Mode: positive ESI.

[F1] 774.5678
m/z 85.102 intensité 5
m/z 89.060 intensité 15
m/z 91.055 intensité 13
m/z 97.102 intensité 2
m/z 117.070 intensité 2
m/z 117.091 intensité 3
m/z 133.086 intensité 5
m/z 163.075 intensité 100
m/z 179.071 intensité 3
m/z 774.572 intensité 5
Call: Fragments with one fitting formula: 133.086 C6H13O3+, 91.055 C7H7+, 89.060 C4H9O2+, 85.102 C6H13+. Commonly read as 89.060 (polyethylene glycol unit), though other structures fit. Elutes at 498 s.

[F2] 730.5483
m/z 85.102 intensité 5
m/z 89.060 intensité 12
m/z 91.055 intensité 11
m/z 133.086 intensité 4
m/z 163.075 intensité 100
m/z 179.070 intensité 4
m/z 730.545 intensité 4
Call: Fragments with one fitting formula: 91.055 C7H7+, 89.060 C4H9O2+, 85.102 C6H13+. Ranked ion formulas (unconfirmed): C40H76NO10+ 0.49. Elutes at 501 s.

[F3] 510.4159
m/z 91.055 intensité 12 <C7H7+>
m/z 163.075 intensité 100 <C10H11O2+>
m/z 469.327 intensité 24
Call: Ion formula probably C30H56NO5+. This ion alone may not settle the call. Elutes at 528 s.

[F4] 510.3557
m/z 89.060 intensité 9
m/z 133.086 intensité 4
m/z 283.175 intensité 3
m/z 352.321 intensité 100 <C22H42NO2+ (C8H7NaO2 lost)>
m/z 469.328 intensité 12 <C28H46NaO4+ (C2H3N lost)>
m/z 510.355 intensité 14 <precursor>
Call: Ion formula probably C30H49NNaO4+. This ion alone may not settle the call. Elutes at 447 s.

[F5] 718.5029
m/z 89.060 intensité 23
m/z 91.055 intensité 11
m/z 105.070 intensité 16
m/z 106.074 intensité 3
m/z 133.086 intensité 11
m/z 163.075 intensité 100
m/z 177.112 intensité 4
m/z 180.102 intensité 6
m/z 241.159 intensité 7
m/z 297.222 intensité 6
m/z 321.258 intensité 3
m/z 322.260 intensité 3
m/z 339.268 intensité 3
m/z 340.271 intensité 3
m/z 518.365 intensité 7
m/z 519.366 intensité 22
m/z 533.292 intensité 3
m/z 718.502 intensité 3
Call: Fragments with one fitting formula: 133.086 C6H13O3+, 105.070 C8H9+, 91.055 C7H7+, 89.060 C4H9O2+. Commonly read as 89.060 (polyethylene glycol unit), though other structures fit. Elutes at 433 s.

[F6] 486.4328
m/z 81.070 intensité 74 <C6H9+>
m/z 83.086 intensité 36 <C6H11+>
m/z 93.070 intensité 57 <C7H9+>
m/z 95.086 intensité 68 <C7H11+>
m/z 97.101 intensité 39 <C7H13+>
m/z 105.070 intensité 27 <C8H9+>
m/z 107.086 intensité 52 <C8H11+>
m/z 109.102 intensité 86 <C8H13+>
m/z 119.086 intensité 29 <C9H11+>
m/z 121.101 intensité 70 <C9H13+>
m/z 135.117 intensité 63 <C10H15+>
m/z 147.118 intensité 25 <C11H15+>
m/z 149.132 intensité 25 <C11H17+>
m/z 159.117 intensité 44 <C12H15+>
m/z 161.133 intensité 27 <C12H17+>
m/z 174.055 intensité 100
m/z 193.158 intensité 24 <C13H21O+>
m/z 203.179 intensité 25 <C15H23+>
Call: Ion C32H56NO2+, likely [M+NH4]+ of C32H52O2; structure open. Elutes at 466 s.

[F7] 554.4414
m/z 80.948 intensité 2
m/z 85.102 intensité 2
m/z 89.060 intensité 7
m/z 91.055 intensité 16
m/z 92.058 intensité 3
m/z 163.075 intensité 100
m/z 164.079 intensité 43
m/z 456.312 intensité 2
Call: Fragments with one fitting formula: 91.055 C7H7+, 89.060 C4H9O2+. Commonly read as 91.055 (benzyl or tropylium), though other structures fit. Elutes at 518 s.

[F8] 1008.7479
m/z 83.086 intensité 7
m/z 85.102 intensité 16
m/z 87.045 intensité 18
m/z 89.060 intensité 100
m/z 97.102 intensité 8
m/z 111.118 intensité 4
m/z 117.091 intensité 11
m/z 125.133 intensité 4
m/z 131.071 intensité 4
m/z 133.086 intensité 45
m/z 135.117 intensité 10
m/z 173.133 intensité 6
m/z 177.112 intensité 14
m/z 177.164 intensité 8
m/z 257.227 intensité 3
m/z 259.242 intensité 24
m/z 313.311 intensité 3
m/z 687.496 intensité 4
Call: Fragments with one fitting formula: 173.133 C13H17+, 135.117 C10H15+, 133.086 C6H13O3+, 117.091 C6H13O2+, 97.102 C7H13+, 89.060 C4H9O2+, 87.045 C4H7O2+, 85.102 C6H13+, 83.086 C6H11+. Commonly read as 133.086 (polyethylene glycol unit), 89.060 (polyethylene glycol unit), though other structures fit. Elutes at 449 s.

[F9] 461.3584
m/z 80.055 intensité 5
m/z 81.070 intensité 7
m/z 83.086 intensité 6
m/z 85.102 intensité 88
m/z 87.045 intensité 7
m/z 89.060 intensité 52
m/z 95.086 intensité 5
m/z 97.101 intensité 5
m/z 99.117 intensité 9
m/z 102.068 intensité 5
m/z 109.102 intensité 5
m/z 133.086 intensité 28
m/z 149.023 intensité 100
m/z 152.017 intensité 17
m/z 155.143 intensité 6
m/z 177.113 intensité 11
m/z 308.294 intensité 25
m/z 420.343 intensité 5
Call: Fragments with one fitting formula: 133.086 C6H13O3+, 99.117 C7H15+, 97.101 C7H13+, 95.086 C7H11+, 89.060 C4H9O2+, 87.045 C4H7O2+, 85.102 C6H13+, 83.086 C6H11+, 81.070 C6H9+. Commonly read as 133.086 (polyethylene glycol unit), 89.060 (polyethylene glycol unit), though other structures fit. Elutes at 452 s.

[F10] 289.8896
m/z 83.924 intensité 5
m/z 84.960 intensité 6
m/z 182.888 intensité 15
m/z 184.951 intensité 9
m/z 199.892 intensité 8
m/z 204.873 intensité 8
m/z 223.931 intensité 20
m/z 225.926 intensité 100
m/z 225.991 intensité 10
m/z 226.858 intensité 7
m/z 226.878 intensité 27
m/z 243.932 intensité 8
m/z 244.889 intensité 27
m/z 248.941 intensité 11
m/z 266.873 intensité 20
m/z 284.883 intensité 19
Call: Likely inorganic or metal-containing ion. Elutes at 538 s.

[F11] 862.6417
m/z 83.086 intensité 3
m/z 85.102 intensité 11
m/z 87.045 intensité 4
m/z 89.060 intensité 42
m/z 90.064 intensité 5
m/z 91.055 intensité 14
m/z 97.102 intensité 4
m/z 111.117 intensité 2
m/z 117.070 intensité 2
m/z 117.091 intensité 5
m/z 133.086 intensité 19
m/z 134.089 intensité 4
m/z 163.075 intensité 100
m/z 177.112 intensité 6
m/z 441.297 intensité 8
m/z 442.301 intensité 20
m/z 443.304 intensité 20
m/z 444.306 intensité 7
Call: Fragments with one fitting formula: 133.086 C6H13O3+, 117.091 C6H13O2+, 91.055 C7H7+, 89.060 C4H9O2+, 85.102 C6H13+. Commonly read as 133.086 (polyethylene glycol unit), 89.060 (polyethylene glycol unit), though other structures fit. Elutes at 491 s.

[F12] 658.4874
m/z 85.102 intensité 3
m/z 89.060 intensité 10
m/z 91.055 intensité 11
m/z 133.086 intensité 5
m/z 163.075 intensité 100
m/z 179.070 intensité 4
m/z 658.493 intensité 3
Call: Ranked ion formulas (unconfirmed): C36H68NO9+ 0.65. Under C36H68NO9+: main product ions: 179.070 C10H11O3+, 163.075 C10H11O2+, 91.055 C7H7+. Elutes at 464 s.

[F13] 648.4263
m/z 79.055 intensité 3
m/z 105.070 intensité 100 <C8H9+>
m/z 107.086 intensité 3
m/z 119.086 intensité 3
m/z 145.101 intensité 3
m/z 147.117 intensité 3
m/z 159.117 intensité 3
m/z 161.133 intensité 3
m/z 209.133 intensité 3
m/z 213.163 intensité 6 <C16H21+>
m/z 227.179 intensité 3
m/z 319.242 intensité 6 <C24H31+>
m/z 331.205 intensité 3
m/z 337.252 intensité 13 <C24H33O+>
m/z 349.216 intensité 5 <C24H29O2+>
m/z 355.264 intensité 4
m/z 459.326 intensité 96 <C32H43O2+ (C8H15NO4 lost)>
m/z 477.336 intensité 11 <C32H45O3+ (C8H13NO3 lost)>
Call: Ion formula probably C40H58NO6+. Elutes at 439 s.

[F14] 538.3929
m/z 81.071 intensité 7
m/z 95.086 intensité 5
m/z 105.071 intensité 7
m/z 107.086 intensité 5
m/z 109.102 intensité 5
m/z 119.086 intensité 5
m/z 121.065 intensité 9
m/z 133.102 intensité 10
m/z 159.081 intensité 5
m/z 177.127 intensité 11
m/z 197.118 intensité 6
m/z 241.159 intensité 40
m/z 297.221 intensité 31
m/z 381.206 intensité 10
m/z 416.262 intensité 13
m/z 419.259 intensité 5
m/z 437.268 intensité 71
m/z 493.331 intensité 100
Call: Fragments with one fitting formula: 133.102 C10H13+, 121.065 C8H9O+, 109.102 C8H13+, 107.086 C8H11+, 105.071 C8H9+, 81.071 C6H9+. Elutes at 431 s.

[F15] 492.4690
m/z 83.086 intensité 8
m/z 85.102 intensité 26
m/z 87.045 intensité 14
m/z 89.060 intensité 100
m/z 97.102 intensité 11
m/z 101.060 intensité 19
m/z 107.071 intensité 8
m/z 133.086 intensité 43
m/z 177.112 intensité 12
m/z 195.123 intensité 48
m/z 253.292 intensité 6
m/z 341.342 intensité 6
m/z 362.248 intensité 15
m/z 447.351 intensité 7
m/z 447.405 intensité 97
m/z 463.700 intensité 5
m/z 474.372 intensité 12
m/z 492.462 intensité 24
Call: Fragments with one fitting formula: 133.086 C6H13O3+, 107.071 C4H11O3+, 101.060 C5H9O2+, 97.102 C7H13+, 89.060 C4H9O2+, 87.045 C4H7O2+, 85.102 C6H13+, 83.086 C6H11+. Commonly read as 133.086 (polyethylene glycol unit), 89.060 (polyethylene glycol unit), though other structures fit. Elutes at 504 s.

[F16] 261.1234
m/z 86.061 intensité 29 <C4H8NO+ (C10H9NO2 lost)>
m/z 86.097 intensité 2
m/z 114.055 intensité 11 <C5H8NO2+ (C9H9NO lost)>
m/z 120.081 intensité 100 <C8H10N+ (C6H7NO3 lost)>
m/z 136.075 intensité 4 <C8H10NO+ (C6H7NO2 lost)>
m/z 170.069 intensité 6
m/z 170.097 intensité 3
m/z 187.123 intensité 4 <C12H15N2+ (C2H2O3 lost)>
m/z 215.118 intensité 4
m/z 233.129 intensité 8 <C13H17N2O2+ (CO lost)>
m/z 237.908 intensité 11
m/z 261.123 intensité 85 <precursor>
Call: Likely cyclo(-L-Phe-D-6-Hyp), O=C1C(Cc2ccccc2)N=C(O)C2(O)CCCN12 or a close isomer (C14H16N2O3, [M+H]+). Class: Carboxylic acids and derivatives. Elutes at 670 s.
Ranked candidates for C14H16N2O3 [M+H]+: cyclo(Phe-4-Hyp), O=C1C(Cc2ccccc2)N=C(O)C2CC(O)CN12, p=0.30 | cyclo(-L-Phe-D-6-Hyp), O=C1C(Cc2ccccc2)N=C(O)C2(O)CCCN12, p=0.22 | O=C1NC(Cc2ccccc2)C(=O)N2CCC(O)C12, p=0.08 | 3S-hydroxylcyclo(S-Pro-S-Phe), O=C1NC(Cc2ccccc2)C(=O)N2C(O)CCC12, p=0.06 | not listed, p=0.34

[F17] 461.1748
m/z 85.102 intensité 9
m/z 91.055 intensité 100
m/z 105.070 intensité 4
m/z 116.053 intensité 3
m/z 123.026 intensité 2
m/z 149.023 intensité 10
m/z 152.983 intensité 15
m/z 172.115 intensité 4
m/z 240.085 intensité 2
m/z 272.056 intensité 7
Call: Fragments with one fitting formula: 91.055 C7H7+, 85.102 C6H13+. Commonly read as 91.055 (benzyl or tropylium), though other structures fit. Ranked ion formulas (unconfirmed): C23H29N2O6S+ 0.24. Elutes at 436 s.

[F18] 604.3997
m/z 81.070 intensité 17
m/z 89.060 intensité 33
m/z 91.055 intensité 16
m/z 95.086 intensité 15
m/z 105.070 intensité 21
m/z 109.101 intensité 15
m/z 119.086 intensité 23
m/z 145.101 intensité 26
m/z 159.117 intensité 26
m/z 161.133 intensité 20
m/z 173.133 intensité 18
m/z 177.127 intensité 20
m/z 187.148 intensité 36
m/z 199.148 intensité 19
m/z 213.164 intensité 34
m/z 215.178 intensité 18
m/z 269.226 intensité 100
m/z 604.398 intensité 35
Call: Fragments with one fitting formula: 173.133 C13H17+, 161.133 C12H17+, 159.117 C12H15+, 145.101 C11H13+, 119.086 C9H11+, 109.101 C8H13+, 105.070 C8H9+, 95.086 C7H11+, 91.055 C7H7+, 89.060 C4H9O2+, 81.070 C6H9+. Commonly read as 91.055 (benzyl or tropylium), 89.060 (polyethylene glycol unit), though other structures fit. Elutes at 444 s.

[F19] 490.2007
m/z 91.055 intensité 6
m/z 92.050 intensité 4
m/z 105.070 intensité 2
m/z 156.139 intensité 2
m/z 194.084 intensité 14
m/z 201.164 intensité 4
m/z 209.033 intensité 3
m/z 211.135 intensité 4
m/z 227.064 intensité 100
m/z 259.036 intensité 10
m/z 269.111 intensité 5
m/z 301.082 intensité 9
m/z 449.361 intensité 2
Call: Fragments with one fitting formula: 91.055 C7H7+. Ranked ion formulas (unconfirmed): C24H32N3O6S+ 0.11. Elutes at 434 s.

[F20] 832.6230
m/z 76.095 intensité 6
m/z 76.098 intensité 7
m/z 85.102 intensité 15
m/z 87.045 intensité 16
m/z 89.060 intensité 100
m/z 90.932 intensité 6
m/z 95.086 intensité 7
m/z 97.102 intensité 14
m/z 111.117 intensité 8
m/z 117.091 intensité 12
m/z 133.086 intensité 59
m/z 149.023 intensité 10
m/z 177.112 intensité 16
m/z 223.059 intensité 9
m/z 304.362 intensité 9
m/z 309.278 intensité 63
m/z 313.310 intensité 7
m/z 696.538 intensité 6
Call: Fragments with one fitting formula: 133.086 C6H13O3+, 117.091 C6H13O2+, 111.117 C8H15+, 97.102 C7H13+, 95.086 C7H11+, 89.060 C4H9O2+, 87.045 C4H7O2+, 85.102 C6H13+. Commonly read as 133.086 (polyethylene glycol unit), 89.060 (polyethylene glycol unit), though other structures fit. Elutes at 462 s.

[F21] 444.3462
m/z 81.070 intensité 18 <C6H9+>
m/z 95.086 intensité 34 <C7H11+>
m/z 97.102 intensité 9 <C7H13+>
m/z 107.086 intensité 17 <C8H11+>
m/z 109.101 intensité 36 <C8H13+>
m/z 111.117 intensité 11 <C8H15+>
m/z 121.101 intensité 19 <C9H13+>
m/z 123.117 intensité 28 <C9H15+>
m/z 135.117 intensité 22 <C10H15+>
m/z 149.132 intensité 96 <C11H17+>
m/z 163.148 intensité 90 <C12H19+>
m/z 175.148 intensité 15 <C13H19+>
m/z 177.164 intensité 44 <C13H21+>
m/z 189.163 intensité 10 <C14H21+>
m/z 191.179 intensité 27 <C14H23+>
m/z 203.179 intensité 13 <C15H23+>
m/z 217.195 intensité 22 <C16H25+>
m/z 273.257 intensité 100 <C20H33+ (C8H13NO3 lost)>
Call: Ion formula probably C28H46NO3+. Elutes at 441 s.

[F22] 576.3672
m/z 81.070 intensité 12 <C6H9+>
m/z 91.055 intensité 14 <C7H7+>
m/z 95.086 intensité 15 <C7H11+>
m/z 107.086 intensité 11 <C8H11+>
m/z 119.086 intensité 17 <C9H11+>
m/z 145.101 intensité 34 <C11H13+>
m/z 159.117 intensité 22 <C12H15+>
m/z 161.132 intensité 12 <C12H17+>
m/z 171.117 intensité 10 <C13H15+>
m/z 173.132 intensité 20 <C13H17+>
m/z 175.148 intensité 16 <C13H19+>
m/z 185.133 intensité 11 <C14H17+>
m/z 187.148 intensité 59 <C14H19+>
m/z 199.148 intensité 20 <C15H19+>
m/z 213.164 intensité 29 <C16H21+>
m/z 215.179 intensité 18 <C16H23+>
m/z 227.179 intensité 11 <C17H23+>
m/z 269.226 intensité 100 <C20H29+>
Call: Ion formula probably C36H50NO5+. Elutes at 442 s.

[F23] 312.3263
m/z 88.076 intensité 3
m/z 102.092 intensité 2
m/z 256.263 intensité 100 <C16H34NO+ (C4H8 lost)>
m/z 312.325 intensité 13 <precursor>
Call: Ion C20H42NO+, likely [M+H]+ of C20H41NO; structure open. Elutes at 465 s.
Ranked candidates for C20H41NO [M+H]+: N-butylhexadecanamide, CCCCCCCCCCCCCCCC(=O)NCCCC, p=0.10 | Palmitamide, N-isobutyl-, CCCCCCCCCCCCCCCC(=O)NCC(C)C, p=0.08 | not listed, p=0.82

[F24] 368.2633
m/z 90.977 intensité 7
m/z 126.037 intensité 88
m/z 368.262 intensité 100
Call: Ranked ion formulas (unconfirmed): C21H38NO2S+ 0.10. Elutes at 471 s.

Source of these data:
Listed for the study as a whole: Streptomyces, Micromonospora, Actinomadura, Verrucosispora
Mass spectrometer: Q Exactive
Strain: PTE-030
Method: Q Exactive, C18, positive mode
Medium: medium A1
Extract: ethyl acetate
Material: bacterial culture crude extract
Time: 7 days
Dataset: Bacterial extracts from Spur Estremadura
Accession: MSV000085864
